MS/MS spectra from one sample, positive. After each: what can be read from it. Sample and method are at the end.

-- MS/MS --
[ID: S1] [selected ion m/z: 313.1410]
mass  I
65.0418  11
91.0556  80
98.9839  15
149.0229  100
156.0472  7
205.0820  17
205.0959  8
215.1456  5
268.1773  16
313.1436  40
Composition C19H21O4+; not identified further. This scan alone may not settle the call. Elutes at 60 s.

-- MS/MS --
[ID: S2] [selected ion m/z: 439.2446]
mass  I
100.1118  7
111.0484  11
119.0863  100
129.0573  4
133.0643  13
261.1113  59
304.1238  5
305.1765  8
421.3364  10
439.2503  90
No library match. Formula: undetermined. Low-mass fragments fit 119.0863 C9H11+, 100.1118 C6H14N+. Elutes at 58 s.

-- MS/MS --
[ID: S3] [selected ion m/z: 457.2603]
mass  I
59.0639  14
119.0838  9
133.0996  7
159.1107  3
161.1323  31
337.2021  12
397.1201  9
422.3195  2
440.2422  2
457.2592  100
Best ion formula, uncertain: C25H34FN4O3+. This scan alone may not settle the call. Elutes at 55 s.
Peak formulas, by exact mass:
- 161.1323 C12H17+
- 457.2592 C25H34FN4O3+ precursor

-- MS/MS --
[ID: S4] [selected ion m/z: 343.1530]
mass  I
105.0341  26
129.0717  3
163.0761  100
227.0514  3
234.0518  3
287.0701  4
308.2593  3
[M+H]+ of C20H22O5; best candidate, uncertain: Di(propylene glycol) dibenzoate, CC(COCC(C)OC(=O)c1ccccc1)OC(=O)c1ccccc1. Class: Benzene and substituted derivatives. Elutes at 57 s.
Peak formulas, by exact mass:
- 105.0341 C7H5O+
- 163.0761 C10H11O2+
Possible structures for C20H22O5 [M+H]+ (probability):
- Di(propylene glycol) dibenzoate, CC(COCC(C)OC(=O)c1ccccc1)OC(=O)c1ccccc1 68%
- 2-(2-benzoyloxypropoxy)propyl benzoate, CC(COC(=O)c1ccccc1)OCC(C)OC(=O)c1ccccc1 9%
- 3-(3-benzoyloxypropoxy)propyl benzoate, O=C(OCCCOCCCOC(=O)c1ccccc1)c1ccccc1 8%
- 2-(1-benzoyloxypropan-2-yloxy)propyl benzoate, CC(COC(=O)c1ccccc1)OC(C)COC(=O)c1ccccc1 8%
- none of these 7%

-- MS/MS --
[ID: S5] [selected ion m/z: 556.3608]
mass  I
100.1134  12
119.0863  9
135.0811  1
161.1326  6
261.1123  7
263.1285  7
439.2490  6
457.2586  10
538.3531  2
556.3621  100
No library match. Formula: undetermined. Neutral losses: H2O to 538.3531. Low-mass fragments fit 161.1326 C12H17+, 135.0811 C9H11O+, 119.0863 C9H11+. Elutes at 56 s.

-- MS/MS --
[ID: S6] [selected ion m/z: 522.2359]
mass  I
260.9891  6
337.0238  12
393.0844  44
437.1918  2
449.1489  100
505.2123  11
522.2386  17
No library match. Tentative formulas, best first: C23H40NO10S+ (85% of fragment height). Top candidate: [M+NH4]+ of C23H36O10S. Under C23H40NO10S+: main product ions: 505.2123 C23H37O10S+, 449.1489 C19H29O10S+, 393.0844 C15H21O10S+, 337.0238 C11H13O10S+, 260.9891 C8H5O10+. Neutral losses: NH3 to 505.2123. Elutes at 55 s.

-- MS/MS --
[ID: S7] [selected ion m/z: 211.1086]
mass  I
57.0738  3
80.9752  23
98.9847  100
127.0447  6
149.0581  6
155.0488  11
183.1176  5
C8H20O4P+; most likely C8H19O4P as [M+H]+. No structure assigned. Class: Organic phosphoric acids and derivatives. This scan alone may not settle the call. Elutes at 62 s.
Peak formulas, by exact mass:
- 98.9847 H4O4P+
Possible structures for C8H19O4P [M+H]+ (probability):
- Di-n-butyl phosphate, CCCCOP(=O)(O)OCCCC 12%
- none of these 88%

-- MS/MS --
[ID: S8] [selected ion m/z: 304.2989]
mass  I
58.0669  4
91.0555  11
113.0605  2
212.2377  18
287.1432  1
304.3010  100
Composition C21H38N+; not identified further. Class: Benzene and substituted derivatives. This scan alone may not settle the call. Elutes at 57 s.
Peak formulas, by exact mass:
- 212.2377 C14H30N+ loss of C7H8
- 304.3010 C21H38N+ precursor

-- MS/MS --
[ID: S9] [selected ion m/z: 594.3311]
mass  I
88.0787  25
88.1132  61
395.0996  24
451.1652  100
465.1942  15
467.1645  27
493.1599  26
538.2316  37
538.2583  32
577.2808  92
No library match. Formula: undetermined. Low-mass fragments fit 88.1132 C5H14N+. Elutes at 59 s.

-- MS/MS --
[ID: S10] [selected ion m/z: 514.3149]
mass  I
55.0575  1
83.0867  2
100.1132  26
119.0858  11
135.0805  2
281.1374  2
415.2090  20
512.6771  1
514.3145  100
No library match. Formula: undetermined. Low-mass fragments fit 119.0858 C9H11+, 100.1132 C6H14N+, 83.0867 C6H11+. Elutes at 61 s.

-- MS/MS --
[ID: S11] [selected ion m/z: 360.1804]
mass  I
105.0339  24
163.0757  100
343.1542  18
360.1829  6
Tentatively Di(propylene glycol) dibenzoate, CC(COCC(C)OC(=O)c1ccccc1)OC(=O)c1ccccc1 or a related isomer (C20H22O5, [M+NH4]+). Elutes at 54 s.
Peak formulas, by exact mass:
- 105.0339 C7H5O+
- 163.0757 C10H11O2+
- 343.1542 C20H23O5+ loss of NH3
- 360.1829 C20H26NO5+ precursor
Possible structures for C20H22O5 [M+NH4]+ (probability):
- Di(propylene glycol) dibenzoate, CC(COCC(C)OC(=O)c1ccccc1)OC(=O)c1ccccc1 40%
- 3-(3-benzoyloxypropoxy)propyl benzoate, O=C(OCCCOCCCOC(=O)c1ccccc1)c1ccccc1 8%
- 2-(2-benzoyloxypropoxy)propyl benzoate, CC(COC(=O)c1ccccc1)OCC(C)OC(=O)c1ccccc1 4%
- 2-(1-benzoyloxypropan-2-yloxy)propyl benzoate, CC(COC(=O)c1ccccc1)OC(C)COC(=O)c1ccccc1 3%
- none of these 45%

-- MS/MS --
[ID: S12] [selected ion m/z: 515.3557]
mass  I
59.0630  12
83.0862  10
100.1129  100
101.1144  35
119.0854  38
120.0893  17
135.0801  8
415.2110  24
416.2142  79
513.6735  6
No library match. Formula: undetermined. Low-mass fragments fit 119.0854 C9H11+, 100.1129 C6H14N+, 83.0862 C6H11+. Elutes at 61 s.

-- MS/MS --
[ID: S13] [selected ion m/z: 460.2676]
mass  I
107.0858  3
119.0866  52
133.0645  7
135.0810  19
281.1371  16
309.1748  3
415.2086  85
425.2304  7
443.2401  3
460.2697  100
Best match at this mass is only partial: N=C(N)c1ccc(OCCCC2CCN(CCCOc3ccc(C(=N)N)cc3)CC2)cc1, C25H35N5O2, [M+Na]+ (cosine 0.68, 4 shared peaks). Formula: undetermined. Low-mass fragments fit 135.0810 C9H11O+, 119.0866 C9H11+. Elutes at 55 s.

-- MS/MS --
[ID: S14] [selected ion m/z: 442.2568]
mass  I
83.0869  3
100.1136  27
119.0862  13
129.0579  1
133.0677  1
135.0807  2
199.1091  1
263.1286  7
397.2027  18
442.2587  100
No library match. Formula: undetermined. Neutral losses: C2H7N to 397.2027. Low-mass fragments fit 119.0862 C9H11+. Elutes at 55 s.

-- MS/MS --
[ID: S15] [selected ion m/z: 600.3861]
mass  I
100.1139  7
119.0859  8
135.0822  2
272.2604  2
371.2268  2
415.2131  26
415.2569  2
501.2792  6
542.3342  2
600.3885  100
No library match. Formula: undetermined. Low-mass fragments fit 119.0859 C9H11+. Elutes at 56 s.

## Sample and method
Run type: pooled QC
Method: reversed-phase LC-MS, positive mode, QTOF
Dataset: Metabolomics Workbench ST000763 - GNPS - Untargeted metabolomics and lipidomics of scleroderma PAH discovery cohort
